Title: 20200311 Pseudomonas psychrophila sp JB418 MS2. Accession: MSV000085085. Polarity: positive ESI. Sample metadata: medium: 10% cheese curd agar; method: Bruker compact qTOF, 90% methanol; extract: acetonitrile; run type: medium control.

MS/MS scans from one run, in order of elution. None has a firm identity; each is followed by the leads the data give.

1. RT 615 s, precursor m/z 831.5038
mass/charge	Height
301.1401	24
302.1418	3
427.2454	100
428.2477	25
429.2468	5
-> Ion formula C48H72NaO10+; adduct and structure open. This scan alone may not settle the call. (p = 0.93).
Peaks: 301.1401: C16H22NaO4+

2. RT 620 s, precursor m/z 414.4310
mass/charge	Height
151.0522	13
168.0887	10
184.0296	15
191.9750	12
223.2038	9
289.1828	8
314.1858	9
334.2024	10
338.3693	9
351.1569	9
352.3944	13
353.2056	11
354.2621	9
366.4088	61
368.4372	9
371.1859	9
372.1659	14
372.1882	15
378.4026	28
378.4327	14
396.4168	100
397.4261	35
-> Ion formula probably C26H56NO2+.

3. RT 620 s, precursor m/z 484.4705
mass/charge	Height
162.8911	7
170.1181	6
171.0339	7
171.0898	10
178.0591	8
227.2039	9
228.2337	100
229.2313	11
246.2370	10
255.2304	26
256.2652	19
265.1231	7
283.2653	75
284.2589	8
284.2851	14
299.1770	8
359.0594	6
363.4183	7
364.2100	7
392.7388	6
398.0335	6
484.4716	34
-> Ion formula probably C30H62NO3+. This scan alone may not settle the call.

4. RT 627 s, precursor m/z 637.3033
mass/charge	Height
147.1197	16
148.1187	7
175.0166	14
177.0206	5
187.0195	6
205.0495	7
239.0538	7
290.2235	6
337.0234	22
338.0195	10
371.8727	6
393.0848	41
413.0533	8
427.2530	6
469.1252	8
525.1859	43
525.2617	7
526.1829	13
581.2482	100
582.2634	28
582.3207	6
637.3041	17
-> Ion formula probably C23H46N6NaO13+. (p = 0.66).
Peaks: 290.2235: C17H28N3O+ | 413.0533: C7H14N6NaO13+ | 582.2634: C22H40N5O13+ (loss of CH6NNa) | 637.3041: C23H46N6NaO13+ (precursor)

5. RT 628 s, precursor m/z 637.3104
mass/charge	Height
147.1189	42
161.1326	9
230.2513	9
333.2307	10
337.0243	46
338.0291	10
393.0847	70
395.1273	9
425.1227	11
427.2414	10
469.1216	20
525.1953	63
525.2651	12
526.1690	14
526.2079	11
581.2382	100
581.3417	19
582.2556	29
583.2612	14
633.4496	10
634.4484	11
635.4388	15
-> By mass alone: 161.1326 C12H17+. Formula: undetermined. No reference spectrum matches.

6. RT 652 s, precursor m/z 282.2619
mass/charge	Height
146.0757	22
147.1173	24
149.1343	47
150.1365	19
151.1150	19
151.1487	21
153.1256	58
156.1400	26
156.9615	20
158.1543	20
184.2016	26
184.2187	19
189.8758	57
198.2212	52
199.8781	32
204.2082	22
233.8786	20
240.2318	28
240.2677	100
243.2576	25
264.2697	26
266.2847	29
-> Formula: undetermined. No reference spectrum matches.

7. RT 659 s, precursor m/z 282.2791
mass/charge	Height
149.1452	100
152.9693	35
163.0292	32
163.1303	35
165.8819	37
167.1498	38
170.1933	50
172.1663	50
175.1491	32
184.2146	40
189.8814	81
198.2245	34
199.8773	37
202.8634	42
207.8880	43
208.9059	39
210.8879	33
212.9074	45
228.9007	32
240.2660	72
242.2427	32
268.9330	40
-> Ion formula probably C18H36NO+. Some main peaks are unassigned, so the spectrum may be mixed.

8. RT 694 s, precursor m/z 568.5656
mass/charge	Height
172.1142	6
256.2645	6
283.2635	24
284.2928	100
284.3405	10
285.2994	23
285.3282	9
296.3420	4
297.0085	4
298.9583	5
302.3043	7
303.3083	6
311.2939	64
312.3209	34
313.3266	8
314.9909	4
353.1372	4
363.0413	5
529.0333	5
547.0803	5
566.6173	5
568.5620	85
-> Ion formula probably C36H74NO3+. Class: Fatty Acyls. (p = 0.88).
Peaks: 256.2645: C16H34NO+ | 283.2635: C18H35O2+ | 284.2928: C18H38NO+ | 302.3043: C18H40NO2+ | 311.2939: C20H39O2+ | 568.5620: C36H74NO3+ (precursor)

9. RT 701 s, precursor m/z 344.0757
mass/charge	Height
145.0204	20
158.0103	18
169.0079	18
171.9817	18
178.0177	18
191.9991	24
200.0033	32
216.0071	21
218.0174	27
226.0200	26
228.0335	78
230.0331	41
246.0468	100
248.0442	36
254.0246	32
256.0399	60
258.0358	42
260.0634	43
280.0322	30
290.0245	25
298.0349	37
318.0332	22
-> Neutral losses: C2H6O to 298.0349. Formula: undetermined. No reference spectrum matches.

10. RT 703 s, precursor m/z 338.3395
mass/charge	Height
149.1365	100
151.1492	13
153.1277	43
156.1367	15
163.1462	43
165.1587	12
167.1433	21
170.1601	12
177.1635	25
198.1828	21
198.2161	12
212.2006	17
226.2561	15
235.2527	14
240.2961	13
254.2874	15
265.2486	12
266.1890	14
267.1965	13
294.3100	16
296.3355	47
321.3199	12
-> Ion formula probably C22H44NO+. This scan alone may not settle the call. Some main peaks are unassigned, so the spectrum may be mixed.

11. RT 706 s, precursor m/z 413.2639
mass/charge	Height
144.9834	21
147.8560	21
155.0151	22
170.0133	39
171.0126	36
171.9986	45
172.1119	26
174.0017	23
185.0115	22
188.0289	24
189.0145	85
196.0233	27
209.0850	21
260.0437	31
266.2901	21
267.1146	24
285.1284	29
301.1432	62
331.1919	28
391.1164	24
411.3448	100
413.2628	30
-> Ion formula probably C24H38NaO4+. This scan alone may not settle the call.

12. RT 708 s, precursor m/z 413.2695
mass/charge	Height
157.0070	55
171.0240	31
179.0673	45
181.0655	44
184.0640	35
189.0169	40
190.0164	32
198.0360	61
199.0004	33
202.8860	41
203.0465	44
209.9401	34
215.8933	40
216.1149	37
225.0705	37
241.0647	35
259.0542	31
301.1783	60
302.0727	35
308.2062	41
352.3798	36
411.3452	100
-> Ion formula probably C24H38NaO4+. This scan alone may not settle the call.

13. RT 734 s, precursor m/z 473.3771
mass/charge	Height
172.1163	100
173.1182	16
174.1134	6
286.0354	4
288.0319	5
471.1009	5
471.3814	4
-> Candidate ion formulas, none certain: C26H53N2O3S+ (score 0.16, explains 57%). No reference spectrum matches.

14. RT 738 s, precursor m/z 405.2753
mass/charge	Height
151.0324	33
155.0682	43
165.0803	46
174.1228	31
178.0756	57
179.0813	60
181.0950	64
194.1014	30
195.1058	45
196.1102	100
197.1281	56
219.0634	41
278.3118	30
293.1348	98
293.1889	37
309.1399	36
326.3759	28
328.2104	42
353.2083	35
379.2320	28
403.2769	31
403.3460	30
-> Ion formula probably C23H37N2O4+.

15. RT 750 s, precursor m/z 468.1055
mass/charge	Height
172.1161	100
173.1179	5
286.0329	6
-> Candidate ion formulas, none certain: C17H23N3NaO9S+ (score 0.09, explains 95%). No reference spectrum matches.

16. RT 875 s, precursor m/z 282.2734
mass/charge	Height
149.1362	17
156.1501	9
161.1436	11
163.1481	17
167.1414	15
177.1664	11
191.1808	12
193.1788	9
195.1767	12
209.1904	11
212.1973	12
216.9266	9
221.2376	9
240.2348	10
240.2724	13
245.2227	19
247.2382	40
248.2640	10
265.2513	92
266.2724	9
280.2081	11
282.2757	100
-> Formula: undetermined. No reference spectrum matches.

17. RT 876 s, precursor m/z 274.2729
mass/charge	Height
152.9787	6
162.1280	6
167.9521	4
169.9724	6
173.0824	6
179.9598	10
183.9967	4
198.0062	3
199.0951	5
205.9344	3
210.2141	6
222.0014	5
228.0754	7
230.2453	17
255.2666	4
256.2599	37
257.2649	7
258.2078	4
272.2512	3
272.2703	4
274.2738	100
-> Ion formula probably C16H36NO2+. This scan alone may not settle the call.

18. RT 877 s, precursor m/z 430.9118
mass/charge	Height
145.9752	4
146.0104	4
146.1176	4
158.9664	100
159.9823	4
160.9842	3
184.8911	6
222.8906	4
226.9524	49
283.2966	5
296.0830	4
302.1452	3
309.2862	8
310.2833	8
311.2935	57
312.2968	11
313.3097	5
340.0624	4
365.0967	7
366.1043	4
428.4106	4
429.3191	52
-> Reads as inorganic or metal-containing ion. This scan alone may not settle the call. (p = 0.69)

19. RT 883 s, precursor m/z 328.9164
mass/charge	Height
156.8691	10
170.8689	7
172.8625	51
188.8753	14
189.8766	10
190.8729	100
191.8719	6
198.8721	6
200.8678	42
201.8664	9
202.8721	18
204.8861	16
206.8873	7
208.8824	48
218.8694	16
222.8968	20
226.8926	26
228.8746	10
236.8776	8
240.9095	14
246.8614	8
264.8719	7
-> Reads as inorganic or metal-containing ion. (p = 0.80)

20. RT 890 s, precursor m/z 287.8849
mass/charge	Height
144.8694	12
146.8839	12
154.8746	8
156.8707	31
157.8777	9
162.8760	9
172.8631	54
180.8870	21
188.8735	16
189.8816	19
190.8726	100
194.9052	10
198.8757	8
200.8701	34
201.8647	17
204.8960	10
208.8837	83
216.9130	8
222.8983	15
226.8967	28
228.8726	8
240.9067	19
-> Reads as inorganic or metal-containing ion. (p = 0.80)

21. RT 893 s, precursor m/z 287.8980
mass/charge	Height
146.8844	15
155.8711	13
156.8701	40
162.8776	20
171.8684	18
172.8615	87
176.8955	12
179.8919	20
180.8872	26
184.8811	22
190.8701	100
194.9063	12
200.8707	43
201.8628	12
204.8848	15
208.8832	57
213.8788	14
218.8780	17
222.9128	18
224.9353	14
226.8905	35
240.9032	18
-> Reads as inorganic or metal-containing ion. This scan alone may not settle the call. (p = 0.78)

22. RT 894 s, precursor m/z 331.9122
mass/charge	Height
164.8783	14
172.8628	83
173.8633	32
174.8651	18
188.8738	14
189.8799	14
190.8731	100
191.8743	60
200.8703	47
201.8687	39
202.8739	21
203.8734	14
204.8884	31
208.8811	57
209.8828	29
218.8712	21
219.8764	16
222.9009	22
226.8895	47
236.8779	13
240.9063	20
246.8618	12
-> Reads as inorganic or metal-containing ion. (p = 0.80)

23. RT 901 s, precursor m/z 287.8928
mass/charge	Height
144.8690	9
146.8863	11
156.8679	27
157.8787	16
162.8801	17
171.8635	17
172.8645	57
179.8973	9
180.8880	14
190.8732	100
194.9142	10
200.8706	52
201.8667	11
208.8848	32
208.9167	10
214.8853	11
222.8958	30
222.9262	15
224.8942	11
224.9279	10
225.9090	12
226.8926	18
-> Reads as inorganic or metal-containing ion. This scan alone may not settle the call. (p = 0.72)
